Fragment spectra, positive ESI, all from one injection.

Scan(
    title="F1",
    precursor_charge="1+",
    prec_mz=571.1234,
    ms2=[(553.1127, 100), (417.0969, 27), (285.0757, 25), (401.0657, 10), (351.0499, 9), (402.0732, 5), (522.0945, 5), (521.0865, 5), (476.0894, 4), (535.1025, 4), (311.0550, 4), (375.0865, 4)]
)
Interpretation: Likely formula C31H22O11 ([M+H]+, ion C31H23O11+). (p = 0.87). Elutes at 10.8 min.
Peaks: 553.1127: C31H21O10+ loss of H2O; 285.0757: C16H13O5+

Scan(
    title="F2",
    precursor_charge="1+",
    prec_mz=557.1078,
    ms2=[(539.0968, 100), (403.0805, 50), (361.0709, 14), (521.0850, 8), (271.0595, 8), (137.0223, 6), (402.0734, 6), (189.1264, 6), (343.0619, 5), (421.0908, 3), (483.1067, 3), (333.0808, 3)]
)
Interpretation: Likely formula C30H20O11 ([M+H]+, ion C30H21O11+). (p = 0.73). Elutes at 10.9 min.
Peaks: 539.0968: C30H19O10+ loss of H2O; 521.0850: C30H17O9+ loss of 2 H2O; 403.0805: C23H15O7+; 271.0595: C15H11O5+; 137.0223: C7H5O3+

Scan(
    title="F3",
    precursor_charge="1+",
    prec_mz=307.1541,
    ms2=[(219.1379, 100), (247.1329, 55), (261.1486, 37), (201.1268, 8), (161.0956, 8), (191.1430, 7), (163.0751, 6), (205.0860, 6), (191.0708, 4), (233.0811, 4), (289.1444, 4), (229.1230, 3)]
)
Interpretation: Likely formula C17H22O5 ([M+H]+, ion C17H23O5+). (p = 0.85). Elutes at 10.7 min.
Peaks: 261.1486: C16H21O3+ loss of CH2O2; 247.1329: C15H19O3+ loss of C2H4O2; 219.1379: C14H19O2+ loss of C3H4O3; 205.0860: C12H13O3+; 201.1268: C14H17O+; 191.1430: C13H19O+; 163.0751: C10H11O2+; 161.0956: C11H13O+

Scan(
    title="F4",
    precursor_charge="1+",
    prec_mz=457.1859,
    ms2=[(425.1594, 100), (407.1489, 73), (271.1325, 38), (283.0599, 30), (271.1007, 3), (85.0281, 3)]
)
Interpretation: Composition C25H29O8+; not identified further. Elutes at 10.4 min.

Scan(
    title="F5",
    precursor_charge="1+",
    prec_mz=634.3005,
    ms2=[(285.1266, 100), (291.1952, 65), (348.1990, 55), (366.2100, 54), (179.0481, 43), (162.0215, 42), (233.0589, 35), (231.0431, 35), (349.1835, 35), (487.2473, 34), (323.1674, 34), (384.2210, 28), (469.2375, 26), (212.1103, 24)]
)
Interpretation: Tentative composition C28H48N3O11S+. (p = 0.73). Elutes at 10.7 min.
Peaks: 487.2473: C26H37N3O4S+•; 469.2375: C19H37N2O11+; 384.2210: C16H34NO9+; 366.2100: C16H32NO8+; 348.1990: C20H30NO2S+; 291.1952: C18H27O3+; 212.1103: C11H18NOS+; 162.0215: C5H8NO3S+

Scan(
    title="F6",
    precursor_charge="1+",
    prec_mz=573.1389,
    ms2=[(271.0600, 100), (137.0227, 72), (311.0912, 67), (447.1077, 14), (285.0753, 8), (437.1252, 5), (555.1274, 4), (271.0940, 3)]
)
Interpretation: Tentative composition C31H25O11+. (p = 0.77). Elutes at 11.1 min.
Peaks: 555.1274: C31H23O10+ loss of H2O; 311.0912: C18H15O5+; 285.0753: C16H13O5+; 271.0600: C15H11O5+; 137.0227: C7H5O3+

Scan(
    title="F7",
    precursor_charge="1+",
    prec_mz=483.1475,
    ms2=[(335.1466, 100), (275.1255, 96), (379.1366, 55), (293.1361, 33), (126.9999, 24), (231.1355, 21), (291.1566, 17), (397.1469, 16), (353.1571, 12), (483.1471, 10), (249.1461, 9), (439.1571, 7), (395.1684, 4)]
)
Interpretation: Likely formula C20H28O12 ([M+Na]+, ion C20H28NaO12+). Elutes at 10.6 min.

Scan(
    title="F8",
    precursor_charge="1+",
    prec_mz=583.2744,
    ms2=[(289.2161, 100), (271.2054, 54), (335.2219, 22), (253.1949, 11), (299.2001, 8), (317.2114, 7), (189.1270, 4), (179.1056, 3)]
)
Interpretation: Likely formula C29H42O12 ([M+H]+, ion C29H43O12+). (p = 0.86). Elutes at 10.9 min.
Peaks: 299.2001: C20H27O2+; 289.2161: C19H29O2+; 271.2054: C19H27O+; 253.1949: C19H25+; 189.1270: C13H17O+

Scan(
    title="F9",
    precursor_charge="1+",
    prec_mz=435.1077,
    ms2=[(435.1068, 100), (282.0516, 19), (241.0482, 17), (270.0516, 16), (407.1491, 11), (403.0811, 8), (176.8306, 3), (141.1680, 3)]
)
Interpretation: Losses from the precursor: CH4O to 403.0811. Ranked ion formulas (unconfirmed): C24H19O8+, score 0.86. The first would be C24H18O8 as [M+H]+. Under C24H19O8+: fragment formulas: 403.0811 C23H15O7+, 241.0482 C14H9O4+. Elutes at 10.8 min.

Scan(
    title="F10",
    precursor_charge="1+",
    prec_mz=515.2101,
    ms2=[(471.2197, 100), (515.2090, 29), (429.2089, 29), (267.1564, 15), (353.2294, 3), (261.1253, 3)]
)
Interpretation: Likely formula C22H36O12 ([M+Na]+, ion C22H36NaO12+). (p = 0.90). Elutes at 10.5 min.
Peaks: 515.2090: C22H36NaO12+ precursor; 471.2197: C21H36NaO10+ loss of CO2; 429.2089: C19H34NaO9+ loss of C3H2O3; 267.1564: C13H24NaO4+

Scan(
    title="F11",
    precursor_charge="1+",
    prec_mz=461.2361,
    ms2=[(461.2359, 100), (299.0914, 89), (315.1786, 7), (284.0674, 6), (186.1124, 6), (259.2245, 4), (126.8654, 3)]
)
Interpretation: Composition C20H38NaO10+; not identified further. This ion alone may not settle the call. Elutes at 10.4 min.

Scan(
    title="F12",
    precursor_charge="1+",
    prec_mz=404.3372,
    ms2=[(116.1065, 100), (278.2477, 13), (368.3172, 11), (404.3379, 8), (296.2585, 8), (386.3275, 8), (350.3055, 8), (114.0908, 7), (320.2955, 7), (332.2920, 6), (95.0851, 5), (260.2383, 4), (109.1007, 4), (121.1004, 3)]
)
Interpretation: Likely formula C22H45NO5 ([M+H]+, ion C22H46NO5+). (p = 0.80). Elutes at 10.4 min.
Peaks: 404.3379: C22H46NO5+ precursor; 116.1065: C6H14NO+; 114.0908: C6H12NO+; 109.1007: C8H13+; 95.0851: C7H11+

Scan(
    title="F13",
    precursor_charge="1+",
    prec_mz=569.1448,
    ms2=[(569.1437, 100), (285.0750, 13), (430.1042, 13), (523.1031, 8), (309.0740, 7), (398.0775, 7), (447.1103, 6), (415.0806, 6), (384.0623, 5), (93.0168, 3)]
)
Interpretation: Composition C32H25O10+; not identified further. This scan alone may not settle the call. (p = 0.91). Elutes at 10.7 min.
Peaks: 569.1437: C32H25O10+ precursor; 430.1042: C25H18O7+•; 415.0806: C24H15O7+; 398.0775: C24H14O6+•; 384.0623: C23H12O6+•; 309.0740: C18H13O5+; 285.0750: C16H13O5+

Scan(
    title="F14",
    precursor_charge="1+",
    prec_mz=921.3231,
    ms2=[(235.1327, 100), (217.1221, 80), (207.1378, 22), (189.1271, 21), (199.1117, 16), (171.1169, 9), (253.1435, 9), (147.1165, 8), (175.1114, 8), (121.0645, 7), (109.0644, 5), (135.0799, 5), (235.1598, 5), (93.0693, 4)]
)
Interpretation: Tentative composition C40H57O24+. This ion alone may not settle the call. (p = 0.69). Elutes at 10.5 min.
Peaks: 253.1435: C14H21O4+; 235.1327: C14H19O3+; 217.1221: C14H17O2+; 207.1378: C13H19O2+; 199.1117: C14H15O+; 189.1271: C13H17O+; 175.1114: C12H15O+; 171.1169: C13H15+; 147.1165: C11H15+; 135.0799: C9H11O+; 121.0645: C8H9O+; 109.0644: C7H9O+; 93.0693: C7H9+

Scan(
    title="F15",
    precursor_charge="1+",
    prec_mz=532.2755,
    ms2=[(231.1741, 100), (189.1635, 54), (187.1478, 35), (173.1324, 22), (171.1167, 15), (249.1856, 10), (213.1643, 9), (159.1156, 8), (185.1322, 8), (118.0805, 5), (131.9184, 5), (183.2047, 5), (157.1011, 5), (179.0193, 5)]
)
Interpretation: Likely formula C25H38O11 ([M+NH4]+, ion C25H42NO11+). (p = 0.77). Elutes at 10.6 min.
Peaks: 231.1741: C16H23O+; 189.1635: C14H21+; 187.1478: C14H19+; 185.1322: C14H17+; 173.1324: C13H17+; 171.1167: C13H15+; 159.1156: C12H15+; 157.1011: C12H13+

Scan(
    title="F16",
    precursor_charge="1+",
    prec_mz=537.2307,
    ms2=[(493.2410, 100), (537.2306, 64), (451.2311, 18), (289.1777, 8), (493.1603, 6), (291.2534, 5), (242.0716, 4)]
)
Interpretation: Tentative composition C25H38NaO11+. This ion alone may not settle the call. Elutes at 10.6 min.

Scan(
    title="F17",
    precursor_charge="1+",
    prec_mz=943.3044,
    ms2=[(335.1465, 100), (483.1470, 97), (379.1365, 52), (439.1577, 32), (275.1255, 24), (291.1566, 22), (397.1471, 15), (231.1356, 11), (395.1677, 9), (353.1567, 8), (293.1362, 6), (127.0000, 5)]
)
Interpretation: Tentative composition C40H56NaO24+. (p = 0.70). Elutes at 10.5 min.
Peaks: 439.1577: C21H27O10+; 397.1471: C19H25O9+; 395.1677: C20H27O8+; 379.1365: C19H23O8+; 353.1567: C16H26NaO7+; 291.1566: C15H24NaO4+; 231.1356: C13H20NaO2+; 127.0000: C3H4NaO4+

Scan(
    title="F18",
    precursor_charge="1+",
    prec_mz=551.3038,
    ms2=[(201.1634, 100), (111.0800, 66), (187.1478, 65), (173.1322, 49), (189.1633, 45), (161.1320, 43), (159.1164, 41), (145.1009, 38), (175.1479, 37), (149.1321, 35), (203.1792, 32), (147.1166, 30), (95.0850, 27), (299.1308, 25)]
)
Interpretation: Tentative composition C30H47O7S+. (p = 0.55). Elutes at 10.9 min.
Peaks: 299.1308: C15H23O4S+; 203.1792: C15H23+; 201.1634: C15H21+; 189.1633: C14H21+; 187.1478: C14H19+; 175.1479: C13H19+; 173.1322: C13H17+; 161.1320: C12H17+; 159.1164: C12H15+; 149.1321: C11H17+; 147.1166: C11H15+; 145.1009: C11H13+; 111.0800: C7H11O+; 95.0850: C7H11+

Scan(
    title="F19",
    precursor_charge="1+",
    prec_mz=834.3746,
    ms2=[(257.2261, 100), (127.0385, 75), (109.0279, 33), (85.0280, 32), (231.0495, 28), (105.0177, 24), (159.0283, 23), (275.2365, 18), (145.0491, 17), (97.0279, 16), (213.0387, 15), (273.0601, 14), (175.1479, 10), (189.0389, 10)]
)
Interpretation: Likely formula C38H56O19 ([M+NH4]+, ion C38H60NO19+). (p = 0.86). Elutes at 10.9 min.
Peaks: 275.2365: C19H31O+; 273.0601: C11H13O8+; 257.2261: C19H29+; 231.0495: C9H11O7+; 213.0387: C9H9O6+; 189.0389: C7H9O6+; 175.1479: C13H19+; 159.0283: C6H7O5+; 145.0491: C6H9O4+; 127.0385: C6H7O3+; 109.0279: C6H5O2+; 105.0177: C3H5O4+; 97.0279: C5H5O2+; 85.0280: C4H5O2+

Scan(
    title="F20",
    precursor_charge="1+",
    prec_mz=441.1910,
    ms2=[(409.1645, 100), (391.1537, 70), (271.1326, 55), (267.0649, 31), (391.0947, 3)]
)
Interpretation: Likely formula C25H28O7 ([M+H]+, ion C25H29O7+). (p = 0.90). Elutes at 10.7 min.
Peaks: 391.1537: C24H23O5+ loss of CH6O2; 271.1326: C17H19O3+; 267.0649: C16H11O4+

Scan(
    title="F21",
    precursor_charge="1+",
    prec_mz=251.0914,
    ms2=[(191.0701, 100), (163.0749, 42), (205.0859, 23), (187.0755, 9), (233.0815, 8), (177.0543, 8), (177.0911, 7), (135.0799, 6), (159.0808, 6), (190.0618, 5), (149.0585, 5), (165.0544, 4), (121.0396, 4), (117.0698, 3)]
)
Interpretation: Likely formula C13H14O5 ([M+H]+, ion C13H15O5+). (p = 0.85). Elutes at 10.7 min.
Peaks: 205.0859: C12H13O3+ loss of CH2O2; 191.0701: C11H11O3+ loss of C2H4O2; 187.0755: C12H11O2+ loss of CH2O2 + H2O; 177.0911: C11H13O2+ loss of C2H2O3; 177.0543: C10H9O3+ loss of C3H6O2; 165.0544: C9H9O3+ loss of C4H6O2; 163.0749: C10H11O2+ loss of C3H4O3; 159.0808: C11H11O+ loss of C2H4O4; 149.0585: C9H9O2+; 135.0799: C9H11O+

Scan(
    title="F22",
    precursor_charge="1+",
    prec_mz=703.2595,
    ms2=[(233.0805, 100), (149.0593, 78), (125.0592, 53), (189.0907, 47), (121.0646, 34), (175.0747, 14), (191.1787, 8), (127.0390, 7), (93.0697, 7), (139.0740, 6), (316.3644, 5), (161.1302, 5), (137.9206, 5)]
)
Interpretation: Ranked ion formulas (unconfirmed): C35H43O15+, score 0.87. The first would be C35H42O15 as [M+H]+. Under C35H43O15+: fragment formulas: 233.0805 C13H13O4+, 191.1787 C14H23+, 189.0907 C12H13O2+, 175.0747 C11H11O2+, 149.0593 C9H9O2+, 139.0740 C8H11O2+, 127.0390 C6H7O3+, 125.0592 C7H9O2+, 121.0646 C8H9O+, 93.0697 C7H9+. Elutes at 10.7 min.

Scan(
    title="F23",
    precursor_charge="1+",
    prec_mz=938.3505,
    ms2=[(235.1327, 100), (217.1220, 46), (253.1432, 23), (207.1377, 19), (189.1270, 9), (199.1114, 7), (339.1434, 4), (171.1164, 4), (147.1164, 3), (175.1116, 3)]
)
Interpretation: Tentative composition C40H60NO24+. This ion alone may not settle the call. (p = 0.69). Elutes at 10.5 min.
Peaks: 339.1434: C17H23O7+; 253.1432: C14H21O4+; 235.1327: C14H19O3+; 217.1220: C14H17O2+; 207.1377: C13H19O2+; 199.1114: C14H15O+; 189.1270: C13H17O+

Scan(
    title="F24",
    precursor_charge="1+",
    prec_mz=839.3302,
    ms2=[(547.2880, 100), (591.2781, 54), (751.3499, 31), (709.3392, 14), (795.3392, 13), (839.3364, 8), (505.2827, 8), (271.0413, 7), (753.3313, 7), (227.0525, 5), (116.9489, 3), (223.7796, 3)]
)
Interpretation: Likely formula C38H56O19 ([M+Na]+, ion C38H56NaO19+). This ion alone may not settle the call. (p = 0.80). Elutes at 10.9 min.
Peaks: 839.3364: C38H56NaO19+ precursor; 795.3392: C37H56NaO17+ loss of CO2; 753.3313: C37H53O16+ loss of CH3NaO3; 591.2781: C31H43O11+; 547.2880: C30H43O9+; 505.2827: C21H45O13+; 271.0413: C9H12NaO8+; 227.0525: C8H12NaO6+

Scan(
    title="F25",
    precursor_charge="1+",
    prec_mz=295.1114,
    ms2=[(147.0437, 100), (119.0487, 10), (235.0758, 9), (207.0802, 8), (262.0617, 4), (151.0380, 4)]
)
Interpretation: Ranked ion formulas (unconfirmed): C14H19N2O3S+, score 0.41. Elutes at 10.3 min.

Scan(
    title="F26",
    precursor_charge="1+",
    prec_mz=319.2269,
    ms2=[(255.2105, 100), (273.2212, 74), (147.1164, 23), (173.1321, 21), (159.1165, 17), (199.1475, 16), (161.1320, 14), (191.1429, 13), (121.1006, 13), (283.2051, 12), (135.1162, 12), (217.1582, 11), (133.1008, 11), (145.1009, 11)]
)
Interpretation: Likely formula C20H30O3 ([M+H]+, ion C20H31O3+). (p = 0.76). Elutes at 10.8 min.
Peaks: 283.2051: C20H27O+ loss of 2 H2O; 273.2212: C19H29O+ loss of CH2O2; 255.2105: C19H27+ loss of CH2O2 + H2O; 217.1582: C15H21O+; 199.1475: C15H19+; 191.1429: C13H19O+; 173.1321: C13H17+; 161.1320: C12H17+; 159.1165: C12H15+; 147.1164: C11H15+; 145.1009: C11H13+; 135.1162: C10H15+; 133.1008: C10H13+; 121.1006: C9H13+
Candidates for C20H30O3 [M+H]+, with the chance of each: Isosteviol, CC12CCC3C(CCC4C(C)(C(=O)O)CCCC34C)(CC1=O)C2: 12%; Steviol, C=C1CC23CCC4C(C)(C(=O)O)CCCC4(C)C2CCC1(O)C3: 4%; none of these: 84%

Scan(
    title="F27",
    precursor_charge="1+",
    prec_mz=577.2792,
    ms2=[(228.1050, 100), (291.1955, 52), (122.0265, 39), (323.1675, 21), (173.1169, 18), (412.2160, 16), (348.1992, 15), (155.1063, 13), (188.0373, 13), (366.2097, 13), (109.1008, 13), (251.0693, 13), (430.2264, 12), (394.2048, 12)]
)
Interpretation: Small ions: 173.1169 C9H17O3+, 155.1063 C9H15O2+, 109.1008 C8H13+. Elutes at 10.7 min.

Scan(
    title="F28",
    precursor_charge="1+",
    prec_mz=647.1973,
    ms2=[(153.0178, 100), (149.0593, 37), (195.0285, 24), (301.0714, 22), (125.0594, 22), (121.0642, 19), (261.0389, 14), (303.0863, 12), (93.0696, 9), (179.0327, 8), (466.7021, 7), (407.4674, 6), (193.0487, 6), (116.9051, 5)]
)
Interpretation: Tentative composition C31H35O15+. (p = 0.51). Elutes at 11.0 min.
Peaks: 261.0389: C13H9O6+; 195.0285: C9H7O5+; 193.0487: C10H9O4+; 179.0327: C9H7O4+; 153.0178: C7H5O4+; 149.0593: C9H9O2+; 125.0594: C7H9O2+; 121.0642: C8H9O+; 93.0696: C7H9+

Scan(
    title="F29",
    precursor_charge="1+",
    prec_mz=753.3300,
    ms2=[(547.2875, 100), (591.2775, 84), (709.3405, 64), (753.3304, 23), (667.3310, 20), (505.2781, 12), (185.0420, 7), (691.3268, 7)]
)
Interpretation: Likely formula C35H54O16 ([M+Na]+, ion C35H54NaO16+). (p = 0.81). Elutes at 10.7 min.
Peaks: 753.3304: C35H54NaO16+ precursor; 691.3268: C34H52NaO13+ loss of CH2O3; 667.3310: C34H51O13+ loss of CH3NaO3; 591.2775: C31H43O11+; 505.2781: C28H41O8+; 185.0420: C6H10NaO5+

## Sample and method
Species: Sorghum bicolor
Instrument: Orbitrap Fusion
Sample metadata: material: root; method: HSS T3 reversed-phase LC, positive ESI, Orbitrap Fusion; strain: accession PI29
Title: Sorghum Root Metabolomics
